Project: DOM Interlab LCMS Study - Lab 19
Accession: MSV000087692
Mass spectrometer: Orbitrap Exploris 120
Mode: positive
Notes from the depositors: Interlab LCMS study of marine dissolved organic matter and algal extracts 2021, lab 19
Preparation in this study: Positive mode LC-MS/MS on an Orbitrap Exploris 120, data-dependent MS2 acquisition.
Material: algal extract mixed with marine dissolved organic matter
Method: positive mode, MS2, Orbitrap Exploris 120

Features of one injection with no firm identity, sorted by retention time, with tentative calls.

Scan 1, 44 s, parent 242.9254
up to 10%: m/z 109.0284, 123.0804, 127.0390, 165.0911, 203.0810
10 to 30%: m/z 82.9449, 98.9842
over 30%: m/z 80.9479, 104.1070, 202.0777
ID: No confident match or formula.

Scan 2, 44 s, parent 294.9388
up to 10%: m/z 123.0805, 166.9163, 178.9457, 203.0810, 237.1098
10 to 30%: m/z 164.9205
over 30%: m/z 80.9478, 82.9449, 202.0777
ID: Reads as inorganic or metal-containing ion.

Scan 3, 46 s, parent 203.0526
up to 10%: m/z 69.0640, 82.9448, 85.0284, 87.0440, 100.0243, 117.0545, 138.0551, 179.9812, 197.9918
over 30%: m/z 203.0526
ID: Tentative composition C6H12NaO6+. A better scan would help confirm this.

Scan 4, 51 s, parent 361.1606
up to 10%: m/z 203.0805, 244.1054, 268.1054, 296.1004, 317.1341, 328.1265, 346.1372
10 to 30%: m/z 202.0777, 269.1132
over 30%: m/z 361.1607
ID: Tentative composition C15H25N2O8+.
Annotated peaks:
361.1607: C15H25N2O8+ precursor
346.1372: C14H22N2O8+•
328.1265: C14H20N2O7+•
317.1341: C13H21N2O7+
296.1004: C13H16N2O6+•
269.1132: C12H17N2O5+
268.1054: C12H16N2O5+•
244.1054: C10H16N2O5+•

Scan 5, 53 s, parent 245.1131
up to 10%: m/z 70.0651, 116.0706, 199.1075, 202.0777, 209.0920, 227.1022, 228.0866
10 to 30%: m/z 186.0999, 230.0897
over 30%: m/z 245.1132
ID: [M+H]+ of C10H16N2O5, probably palythine, COC1C(=N)CC(O)(CO)CC1=NCC(=O)O. Class: Carboxylic acids and derivatives.
Candidates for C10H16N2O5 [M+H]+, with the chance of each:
80% palythine, COC1C(=N)CC(O)(CO)CC1=NCC(=O)O
20% something else
Annotated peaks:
245.1132: C10H17N2O5+ precursor
230.0897: C9H14N2O5+•
228.0866: C10H14NO5+
227.1022: C10H15N2O4+
209.0920: C10H13N2O3+
199.1075: C9H15N2O3+
116.0706: C5H10NO2+
70.0651: C4H8N+

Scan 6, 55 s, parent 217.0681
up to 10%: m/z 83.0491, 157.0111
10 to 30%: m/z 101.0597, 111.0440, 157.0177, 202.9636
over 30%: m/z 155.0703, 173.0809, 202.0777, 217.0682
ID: Tentative composition C7H14NaO6+. A better scan would help confirm this.

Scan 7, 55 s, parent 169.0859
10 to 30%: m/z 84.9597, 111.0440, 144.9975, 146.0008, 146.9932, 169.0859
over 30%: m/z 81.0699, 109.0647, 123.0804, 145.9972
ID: Ion C9H13O3+, likely [M+H]+ of C9H12O3; structure open.
Candidates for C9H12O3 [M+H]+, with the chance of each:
18% 3-methyl-2-(3-oxobutyl)-2H-furan-5-one, CC(=O)CCC1OC(=O)C=C1C
14% 3,5-dimethyl-5-(2-oxopropyl)furan-2-one, CC(=O)CC1(C)C=C(C)C(=O)O1
7% CC(=O)CCC1=C(C)COC1=O (in silico)
3% CC(=O)CC1OC(=O)C(C)=C1C (in silico)
58% something else
Annotated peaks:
169.0859: C9H13O3+ precursor
111.0440: C6H7O2+
109.0647: C7H9O+
81.0699: C6H9+

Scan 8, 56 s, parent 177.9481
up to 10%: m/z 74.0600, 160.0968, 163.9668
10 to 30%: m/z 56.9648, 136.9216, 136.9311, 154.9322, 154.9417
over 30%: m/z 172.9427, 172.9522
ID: Unassigned.

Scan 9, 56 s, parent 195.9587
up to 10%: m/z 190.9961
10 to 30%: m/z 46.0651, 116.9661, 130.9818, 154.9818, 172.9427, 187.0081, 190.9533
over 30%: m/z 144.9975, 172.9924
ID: Not annotated.

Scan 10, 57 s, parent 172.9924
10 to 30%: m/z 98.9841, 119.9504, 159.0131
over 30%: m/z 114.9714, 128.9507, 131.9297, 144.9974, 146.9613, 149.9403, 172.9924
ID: Reads as inorganic or metal-containing ion.

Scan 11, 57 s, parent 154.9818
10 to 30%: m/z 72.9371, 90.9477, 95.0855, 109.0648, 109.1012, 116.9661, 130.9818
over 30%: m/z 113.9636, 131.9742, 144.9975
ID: Reads as chromium adduct ion (CrC7H5N+).

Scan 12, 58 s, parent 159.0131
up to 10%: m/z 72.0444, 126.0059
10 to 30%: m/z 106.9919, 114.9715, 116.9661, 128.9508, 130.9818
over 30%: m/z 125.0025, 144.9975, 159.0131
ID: Reads as inorganic or metal-containing ion. A better scan would help confirm this.

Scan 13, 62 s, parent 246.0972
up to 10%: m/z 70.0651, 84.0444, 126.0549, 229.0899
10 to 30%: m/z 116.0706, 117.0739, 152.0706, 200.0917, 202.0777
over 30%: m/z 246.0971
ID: Composition C10H16NO6+; not identified further.
Annotated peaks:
246.0971: C10H16NO6+ precursor
200.0917: C9H14NO4+
152.0706: C8H10NO2+
126.0549: C6H8NO2+
116.0706: C5H10NO2+
84.0444: C4H6NO+
70.0651: C4H8N+

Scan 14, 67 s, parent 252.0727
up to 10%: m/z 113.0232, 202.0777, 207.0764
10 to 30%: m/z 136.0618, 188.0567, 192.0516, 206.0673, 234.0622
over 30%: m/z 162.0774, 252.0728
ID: Tentatively 2-(9H-purin-6-ylamino)butanedioic acid, O=C(O)CC(Nc1ncnc2[nH]cnc12)C(=O)O (C9H9N5O4, [M+H]+).
Candidates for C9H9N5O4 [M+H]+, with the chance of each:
69% 2-(9H-purin-6-ylamino)butanedioic acid, O=C(O)CC(Nc1ncnc2[nH]cnc12)C(=O)O
31% something else
Annotated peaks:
252.0728: C9H10N5O4+ precursor
234.0622: C9H8N5O3+
206.0673: C8H8N5O2+
192.0516: C7H6N5O2+
188.0567: C8H6N5O+
162.0774: C7H8N5+
136.0618: C5H6N5+
113.0232: C5H5O3+

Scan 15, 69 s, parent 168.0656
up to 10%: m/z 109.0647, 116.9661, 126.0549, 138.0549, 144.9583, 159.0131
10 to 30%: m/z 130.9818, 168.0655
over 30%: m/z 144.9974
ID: Tentative composition C8H10NO3+. Possibly formed in the source. Much of the strong signal is not assigned to this ion.

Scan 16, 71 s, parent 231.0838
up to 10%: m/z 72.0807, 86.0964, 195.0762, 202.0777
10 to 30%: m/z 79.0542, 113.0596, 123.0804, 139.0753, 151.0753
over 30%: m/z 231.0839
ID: Low-mass fragments fit 79.0542 C6H7+, 72.0807 C4H10N+.

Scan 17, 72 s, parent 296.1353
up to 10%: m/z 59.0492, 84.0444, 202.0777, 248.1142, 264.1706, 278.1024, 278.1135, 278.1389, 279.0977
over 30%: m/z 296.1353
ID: Low-mass fragments fit 84.0444 C4H6NO+, 59.0492 C3H7O+. Often a marker: 84.0444 (glutamate or glutamine fragment); isomers are possible.

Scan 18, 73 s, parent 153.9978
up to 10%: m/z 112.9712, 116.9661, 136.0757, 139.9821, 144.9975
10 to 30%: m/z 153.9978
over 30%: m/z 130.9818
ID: Reads as inorganic or metal-containing ion.

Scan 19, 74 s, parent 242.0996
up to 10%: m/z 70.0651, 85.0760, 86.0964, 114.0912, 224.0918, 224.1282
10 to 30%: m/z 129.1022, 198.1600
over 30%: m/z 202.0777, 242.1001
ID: Composition C9H17NNaO5+; not identified further. Another ion of the same compound would help confirm this.

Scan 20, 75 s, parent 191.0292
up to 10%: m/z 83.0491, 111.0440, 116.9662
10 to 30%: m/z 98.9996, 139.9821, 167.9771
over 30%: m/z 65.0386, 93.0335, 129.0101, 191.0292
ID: Low-mass fragments fit 65.0386 C5H5+. Ranked ion formulas (unconfirmed): C7H12O2PS+ (score 0.09, explains 71%).

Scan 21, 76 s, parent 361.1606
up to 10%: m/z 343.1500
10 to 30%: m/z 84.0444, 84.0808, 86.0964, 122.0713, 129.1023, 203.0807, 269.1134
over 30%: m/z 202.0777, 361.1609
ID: Low-mass fragments fit 129.1023 C6H13N2O+, 122.0713 C6H8N3+, 86.0964 C5H12N+, 84.0808 C5H10N+, 84.0444 C4H6NO+.

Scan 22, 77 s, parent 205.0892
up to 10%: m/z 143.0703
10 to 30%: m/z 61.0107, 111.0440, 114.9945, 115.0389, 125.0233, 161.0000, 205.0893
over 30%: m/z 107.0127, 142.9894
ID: Low-mass fragments fit 143.0703 C7H11O3+, 115.0389 C5H7O3+.

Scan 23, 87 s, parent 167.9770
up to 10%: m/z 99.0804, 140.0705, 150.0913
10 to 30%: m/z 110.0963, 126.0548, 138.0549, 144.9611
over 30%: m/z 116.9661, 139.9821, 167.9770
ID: Reads as inorganic or metal-containing ion. A better scan would help confirm this.

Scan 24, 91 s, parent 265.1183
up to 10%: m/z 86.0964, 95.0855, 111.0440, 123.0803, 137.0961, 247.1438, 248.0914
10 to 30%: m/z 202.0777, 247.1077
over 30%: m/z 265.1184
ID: Ion C13H17N2O4+, likely [M+H]+ of C13H16N2O4; structure open.
Annotated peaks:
265.1184: C13H17N2O4+ precursor
248.0914: C13H14NO4+
247.1077: C13H15N2O3+
111.0440: C6H7O2+
95.0855: C7H11+
86.0964: C5H12N+

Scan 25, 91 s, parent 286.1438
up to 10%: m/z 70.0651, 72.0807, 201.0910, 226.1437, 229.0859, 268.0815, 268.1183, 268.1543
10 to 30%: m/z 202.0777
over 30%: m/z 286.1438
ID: Ion C17H20NO3+, likely [M+H]+ of C17H19NO3; structure open.
Annotated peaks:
286.1438: C17H20NO3+ precursor
229.0859: C14H13O3+
201.0910: C13H13O2+
72.0807: C4H10N+
70.0651: C4H8N+

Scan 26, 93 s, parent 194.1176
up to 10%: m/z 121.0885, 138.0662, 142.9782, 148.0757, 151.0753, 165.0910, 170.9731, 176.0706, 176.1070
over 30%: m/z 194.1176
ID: Composition C11H16NO2+; not identified further.
Annotated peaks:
194.1176: C11H16NO2+ precursor
176.1070: C11H14NO+
165.0910: C10H13O2+
151.0753: C9H11O2+
148.0757: C9H10NO+

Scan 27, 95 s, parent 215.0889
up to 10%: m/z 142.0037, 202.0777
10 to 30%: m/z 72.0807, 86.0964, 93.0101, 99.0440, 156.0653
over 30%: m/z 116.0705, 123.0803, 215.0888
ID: Low-mass fragments fit 156.0653 C7H10NO3+, 72.0807 C4H10N+.

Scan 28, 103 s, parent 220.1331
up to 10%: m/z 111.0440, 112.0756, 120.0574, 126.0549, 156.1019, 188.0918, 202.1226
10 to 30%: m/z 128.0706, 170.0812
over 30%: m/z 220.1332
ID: Ion C13H18NO2+, likely [M+H]+ of C13H17NO2; structure open.
Annotated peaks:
220.1332: C13H18NO2+ precursor
202.1226: C13H16NO+
156.1019: C8H14NO2+
128.0706: C6H10NO2+
126.0549: C6H8NO2+
120.0574: C8H8O+•
112.0756: C6H10NO+
111.0440: C6H7O2+

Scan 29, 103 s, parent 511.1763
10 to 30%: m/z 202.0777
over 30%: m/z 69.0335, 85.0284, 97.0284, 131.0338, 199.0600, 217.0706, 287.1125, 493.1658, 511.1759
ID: Neutral losses: H2O to 493.1658. Low-mass fragments fit 131.0338 C5H7O4+, 97.0284 C5H5O2+, 85.0284 C4H5O2+, 69.0335 C4H5O+. Ranked ion formulas (unconfirmed): C21H36O10PS+ (score 0.10, explains 100%).

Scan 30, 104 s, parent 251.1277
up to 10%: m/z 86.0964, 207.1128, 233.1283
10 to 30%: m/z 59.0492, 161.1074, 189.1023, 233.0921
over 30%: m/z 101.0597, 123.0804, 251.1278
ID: Low-mass fragments fit 161.1074 C10H13N2+, 101.0597 C5H9O2+, 86.0964 C5H12N+, 59.0492 C3H7O+. Often a marker: 86.0964 (leucine or isoleucine immonium); isomers are possible.
